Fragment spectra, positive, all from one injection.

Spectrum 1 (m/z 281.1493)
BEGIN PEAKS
119.0480  4
134.0602  9 = C8H8NO+ loss of C6H13NO3
136.0626  47 = C7H8N2O+•
170.1180  4 = C9H16NO2+ loss of C5H5NO2
175.0865  3 = C10H11N2O+ loss of C4H10O3
234.0984  4
235.1419  16
262.1078  4
279.1811  3
281.1491  100 = C14H21N2O4+ (precursor)
END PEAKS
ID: [M+H]+ of C14H20N2O4; a weak lead is Tyrosyl-Valine, CC(C)C(NC(=O)C(N)Cc1ccc(O)cc1)C(=O)O or something close to it. Class: Carboxylic acids and derivatives. A better scan would help confirm this. RT = 91 s.
Chance of each structure for C14H20N2O4 [M+H]+: 0.16 Tyrosyl-Valine, CC(C)C(NC(=O)C(N)Cc1ccc(O)cc1)C(=O)O; 0.03 CCCC(NC(=O)C(N)Cc1ccc(O)cc1)C(=O)O (in silico); 0.81 not listed

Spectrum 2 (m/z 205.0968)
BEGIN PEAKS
118.0672  9
143.0684  4
144.0798  13 = C10H10N+ loss of CH3NO2
146.0590  36
159.0952  4
162.0311  3
187.0948  4
188.0704  100 = C11H10NO2+ loss of NH3
189.0727  7
205.0962  27 = C11H13N2O2+ (precursor)
END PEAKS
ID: [M+H]+ of C11H12N2O2, probably Tryptophan, NC(Cc1c[nH]c2ccccc12)C(=O)O. Class: Indoles and derivatives. A better scan would help confirm this. RT = 91 s.
Chance of each structure for C11H12N2O2 [M+H]+: 0.87 Tryptophan, NC(Cc1c[nH]c2ccccc12)C(=O)O; 0.13 not listed

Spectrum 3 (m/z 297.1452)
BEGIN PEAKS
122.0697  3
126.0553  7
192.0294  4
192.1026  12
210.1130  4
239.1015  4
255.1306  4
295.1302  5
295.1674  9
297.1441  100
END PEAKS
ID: Tentative composition C14H21N2O5+. RT = 91 s

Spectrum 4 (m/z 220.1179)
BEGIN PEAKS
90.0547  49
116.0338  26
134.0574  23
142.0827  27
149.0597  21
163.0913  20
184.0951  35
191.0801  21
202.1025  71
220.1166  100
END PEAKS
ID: C9H18NO5+; most likely C9H17NO5 as [M+H]+. No structure assigned. RT = 92 s

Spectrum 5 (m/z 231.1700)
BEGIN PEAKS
86.0965  77 = C5H12N+ loss of C6H11NO3
113.0612  8
128.0421  8
175.1172  9
185.1078  8
209.1254  11
212.0999  9
213.0957  9
224.1253  8
231.1713  100 = C11H23N2O3+ (precursor)
END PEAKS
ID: Tentative composition C11H23N2O3+. Class: Carboxylic acids and derivatives. RT = 92 s

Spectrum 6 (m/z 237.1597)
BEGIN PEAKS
86.0980  2
120.0818  3 = C8H10N+ loss of C5H11NO2
121.0641  7 = C8H9O+ loss of C5H12N2O
149.0588  11 = C9H9O2+ loss of C4H12N2
166.0853  4 = C9H12NO2+ loss of C4H9N
178.0699  3
192.0889  6
220.1332  29 = C13H18NO2+ loss of NH3
221.1355  6
237.1593  100 = C13H21N2O2+ (precursor)
END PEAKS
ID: C13H21N2O2+; most likely C13H20N2O2 as [M+H]+. No structure assigned. RT = 93 s.
Chance of each structure for C13H20N2O2 [M+H]+: 0.31 N-(4-aminobutyl)-3-(2-hydroxyphenyl)propanamide, NCCCCNC(=O)CCc1ccccc1O; 0.09 N-(4-aminobutyl)-3-(4-hydroxyphenyl)propanimidic acid, NCCCCNC(=O)CCc1ccc(O)cc1; 0.60 not listed

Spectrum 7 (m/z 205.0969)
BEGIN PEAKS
118.0632  6
144.0809  9 = C10H10N+ loss of CH3NO2
146.0591  24 = C9H8NO+ loss of C2H5NO
147.0613  5
159.0861  5
178.0507  3
186.1112  5
188.0701  100 = C11H10NO2+ loss of NH3
205.0978  22 = C11H13N2O2+ (precursor)
END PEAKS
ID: [M+H]+ of C11H12N2O2, probably Tryptophan, NC(Cc1c[nH]c2ccccc12)C(=O)O. Class: Indoles and derivatives. A better scan would help confirm this. RT = 93 s.
Chance of each structure for C11H12N2O2 [M+H]+: 0.87 Tryptophan, NC(Cc1c[nH]c2ccccc12)C(=O)O; 0.13 not listed

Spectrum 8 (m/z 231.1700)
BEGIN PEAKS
84.0820  16 = C5H10N+ loss of C6H13NO3
86.0969  59 = C5H12N+ loss of C6H11NO3
129.1025  4 = C6H13N2O+ loss of C5H10O2
132.0964  5
137.0580  6
142.0855  8 = C7H12NO2+ loss of C4H11NO
184.0562  6
185.1653  7 = C10H21N2O+ loss of CH2O2
224.1294  5
231.1690  100 = C11H23N2O3+ (precursor)
END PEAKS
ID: C11H23N2O3+; most likely C11H22N2O3 as [M+H]+. No structure assigned. Class: Carboxylic acids and derivatives. RT = 93 s

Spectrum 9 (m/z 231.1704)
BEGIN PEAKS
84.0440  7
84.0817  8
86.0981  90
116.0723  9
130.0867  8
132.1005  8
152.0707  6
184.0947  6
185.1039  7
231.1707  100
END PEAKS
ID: The ion is C11H23N2O3+. A better scan would help confirm this. RT = 94 s

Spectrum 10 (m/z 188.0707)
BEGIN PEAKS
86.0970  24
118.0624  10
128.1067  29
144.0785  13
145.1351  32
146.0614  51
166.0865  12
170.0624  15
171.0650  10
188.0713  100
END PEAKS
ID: The ion is C11H10NO2+. RT = 94 s

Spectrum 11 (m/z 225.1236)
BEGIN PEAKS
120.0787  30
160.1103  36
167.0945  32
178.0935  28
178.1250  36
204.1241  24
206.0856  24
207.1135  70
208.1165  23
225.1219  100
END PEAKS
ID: C11H17N2O3+; most likely C11H16N2O3 as [M+H]+. No structure assigned. RT = 95 s

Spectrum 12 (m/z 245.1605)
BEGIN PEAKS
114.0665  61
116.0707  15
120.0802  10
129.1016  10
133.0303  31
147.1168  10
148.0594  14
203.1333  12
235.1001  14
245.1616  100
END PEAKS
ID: The ion is C10H21N4O3+. A better scan would help confirm this. RT = 95 s

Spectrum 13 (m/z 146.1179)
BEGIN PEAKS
75.0949  5
84.0864  5
86.0965  60 = C5H12N+ loss of C2H4O2
118.0668  7
123.0387  5
127.0763  5
129.1172  7
130.0871  8 = C6H12NO2+ loss of CH4
140.0796  9
146.1174  100 = C7H16NO2+ (precursor)
END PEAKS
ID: The ion is C7H16NO2+. Class: Carboxylic acids and derivatives. A better scan would help confirm this. RT = 96 s

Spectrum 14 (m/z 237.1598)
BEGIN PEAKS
120.0789  1
121.0647  9 = C8H9O+ loss of C5H12N2O
122.0693  1
149.0601  11 = C9H9O2+ loss of C4H12N2
166.0867  3 = C9H12NO2+ loss of C4H9N
178.0706  1
220.1335  28 = C13H18NO2+ loss of NH3
221.1353  5
237.1597  100 = C13H21N2O2+ (precursor)
END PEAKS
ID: [M+H]+ of C13H20N2O2; best candidate, uncertain: N-(4-aminobutyl)-3-(2-hydroxyphenyl)propanamide, NCCCCNC(=O)CCc1ccccc1O. RT = 96 s.
Chance of each structure for C13H20N2O2 [M+H]+: 0.62 N-(4-aminobutyl)-3-(2-hydroxyphenyl)propanamide, NCCCCNC(=O)CCc1ccccc1O; 0.04 N-(4-aminobutyl)-3-(4-hydroxyphenyl)propanimidic acid, NCCCCNC(=O)CCc1ccc(O)cc1; 0.34 not listed

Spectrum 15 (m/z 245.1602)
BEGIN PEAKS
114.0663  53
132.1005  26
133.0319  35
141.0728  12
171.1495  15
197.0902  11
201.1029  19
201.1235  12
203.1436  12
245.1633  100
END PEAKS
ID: The ion is C10H21N4O3+. A better scan would help confirm this. RT = 96 s

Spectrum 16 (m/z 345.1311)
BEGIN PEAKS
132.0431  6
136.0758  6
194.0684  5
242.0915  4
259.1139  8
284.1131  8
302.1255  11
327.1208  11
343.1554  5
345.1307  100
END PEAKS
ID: Losses from the precursor: H2O to 327.1208, HNCO to 302.1255. RT = 97 s

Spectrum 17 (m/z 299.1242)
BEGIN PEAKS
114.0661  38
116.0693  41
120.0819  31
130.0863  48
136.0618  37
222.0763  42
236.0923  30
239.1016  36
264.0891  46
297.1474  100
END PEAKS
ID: Losses from the precursor: C2H4O2 to 239.1016. Fragments with one fitting formula: 120.0819 C8H10N+. Commonly read as 120.0819 (phenylalanine immonium), though other structures fit. RT = 98 s

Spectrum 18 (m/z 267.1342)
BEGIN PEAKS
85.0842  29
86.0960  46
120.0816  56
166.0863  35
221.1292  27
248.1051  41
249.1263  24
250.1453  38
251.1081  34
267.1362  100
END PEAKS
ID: Tentative composition C13H19N2O4+. RT = 98 s

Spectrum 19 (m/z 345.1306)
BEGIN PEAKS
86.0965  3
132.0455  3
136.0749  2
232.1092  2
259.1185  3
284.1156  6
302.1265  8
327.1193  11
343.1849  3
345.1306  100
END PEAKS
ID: Tentative formulas, best first: C15H25N2O3S2+, score 0.15. Losses from the precursor: H2O to 327.1193, HNCO to 302.1265. Fragments with one fitting formula: 86.0965 C5H12N+. Commonly read as 86.0965 (leucine or isoleucine immonium), though other structures fit. RT = 98 s

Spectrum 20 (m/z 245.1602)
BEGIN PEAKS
114.0660  77 = C4H8N3O+ loss of C6H13NO2
128.1068  5 = C7H14NO+ loss of C3H7N3O2
132.1033  8 = C6H14NO2+ loss of C4H7N3O
133.0297  28 = C8H5O2+ loss of C2H16N4O
182.0641  7
182.1259  4
197.0914  7
203.1389  6 = C9H19N2O3+ loss of CH2N2
228.1326  11
245.1592  100 = C10H21N4O3+ (precursor)
END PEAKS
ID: Tentative composition C10H21N4O3+. RT = 98 s

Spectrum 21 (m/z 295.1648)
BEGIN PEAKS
84.0813  31 = C5H10N+
86.0969  93 = C5H12N+
120.0795  57
129.1018  35 = C6H13N2O+ loss of C9H10O3
136.0623  31 = C7H8N2O+•
166.0859  37 = C9H12NO2+ loss of C6H11NO2
182.1299  32
277.1177  33
293.1516  41
295.1647  100 = C15H23N2O4+ (precursor)
END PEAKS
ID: [M+H]+ of C15H22N2O4; a weak lead is H-Leu-Tyr-OH, CC(C)CC(N)C(=O)NC(Cc1ccc(O)cc1)C(=O)O or something close to it. Class: Carboxylic acids and derivatives. A better scan would help confirm this. RT = 99 s.
Chance of each structure for C15H22N2O4 [M+H]+: 0.21 H-Leu-Tyr-OH, CC(C)CC(N)C(=O)NC(Cc1ccc(O)cc1)C(=O)O; 0.10 Ile-Tyr, CCC(C)C(N)C(=O)NC(Cc1ccc(O)cc1)C(=O)O; 0.69 not listed

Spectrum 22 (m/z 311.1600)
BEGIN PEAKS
84.0809  22 = C5H10N+
110.0710  11
120.0802  10 = C8H10N+ loss of C7H13NO5
140.0697  16 = C7H10NO2+ loss of C8H13NO3
143.0791  7
268.2027  7
269.1890  12
309.1177  9
309.1686  14
311.1583  100 = C15H23N2O5+ (precursor)
END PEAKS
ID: Tentative composition C15H23N2O5+. The call may need more than this one scan. RT = 99 s

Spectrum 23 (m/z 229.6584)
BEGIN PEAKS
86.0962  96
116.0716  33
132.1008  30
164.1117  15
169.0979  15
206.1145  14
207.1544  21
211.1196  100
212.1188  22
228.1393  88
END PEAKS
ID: Not annotated. RT = 100 s

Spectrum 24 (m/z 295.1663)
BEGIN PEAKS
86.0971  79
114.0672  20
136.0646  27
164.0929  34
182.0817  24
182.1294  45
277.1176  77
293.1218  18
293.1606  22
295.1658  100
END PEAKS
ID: The ion is C15H23N2O4+. A better scan would help confirm this. RT = 100 s

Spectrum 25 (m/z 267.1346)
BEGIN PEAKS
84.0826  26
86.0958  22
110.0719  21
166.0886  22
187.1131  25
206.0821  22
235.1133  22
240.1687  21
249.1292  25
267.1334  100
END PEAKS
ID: Tentative composition C13H19N2O4+. The call may need more than this one scan. RT = 100 s

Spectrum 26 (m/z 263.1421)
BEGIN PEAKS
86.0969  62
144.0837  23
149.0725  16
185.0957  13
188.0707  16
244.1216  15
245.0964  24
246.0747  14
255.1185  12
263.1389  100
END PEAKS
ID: Losses from the precursor: C6H6 to 185.0957. Fragments with one fitting formula: 86.0969 C5H12N+. Commonly read as 86.0969 (leucine or isoleucine immonium), though other structures fit. RT = 100 s

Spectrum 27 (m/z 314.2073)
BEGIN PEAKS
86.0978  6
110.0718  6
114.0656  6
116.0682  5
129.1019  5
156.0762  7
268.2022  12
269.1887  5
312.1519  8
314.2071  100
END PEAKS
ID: Tentative composition C15H28N3O4+. The call may need more than this one scan. RT = 101 s

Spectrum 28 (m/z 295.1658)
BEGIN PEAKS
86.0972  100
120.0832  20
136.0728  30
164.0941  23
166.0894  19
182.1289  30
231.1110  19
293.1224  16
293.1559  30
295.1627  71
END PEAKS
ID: Fragments with one fitting formula: 86.0972 C5H12N+. Commonly read as 86.0972 (leucine or isoleucine immonium), though other structures fit. RT = 101 s

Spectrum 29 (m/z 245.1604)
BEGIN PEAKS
86.0958  3 = C5H12N+ loss of C5H9N3O3
114.0663  47 = C4H8N3O+ loss of C6H13NO2
132.1036  3
155.1178  2 = C8H15N2O+ loss of C2H6N2O2
182.1302  5 = C9H16N3O+ loss of CH5NO2
200.1225  2
202.1420  2
203.1363  2
229.2045  5
245.1600  100 = C10H21N4O3+ (precursor)
END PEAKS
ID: C10H21N4O3+; most likely C10H20N4O3 as [M+H]+. No structure assigned. Class: Carboxylic acids and derivatives. A better scan would help confirm this. RT = 103 s.
Chance of each structure for C10H20N4O3 [M+H]+: 0.06 CCC(C)C(NC(=O)CN(C)C(=N)N)C(=O)O; 0.05 CC(C)CC(NC(=O)CN(C)C(=N)N)C(=O)O; 0.89 not listed

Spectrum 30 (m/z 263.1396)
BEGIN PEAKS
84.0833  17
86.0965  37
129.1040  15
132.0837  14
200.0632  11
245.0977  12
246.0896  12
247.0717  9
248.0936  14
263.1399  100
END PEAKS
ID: Tentative composition C14H19N2O3+. RT = 103 s

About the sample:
Source: Mus musculus
Acquired on: maXis
Treatment: poly I:C, Streptococcus
Material: cecum
Project: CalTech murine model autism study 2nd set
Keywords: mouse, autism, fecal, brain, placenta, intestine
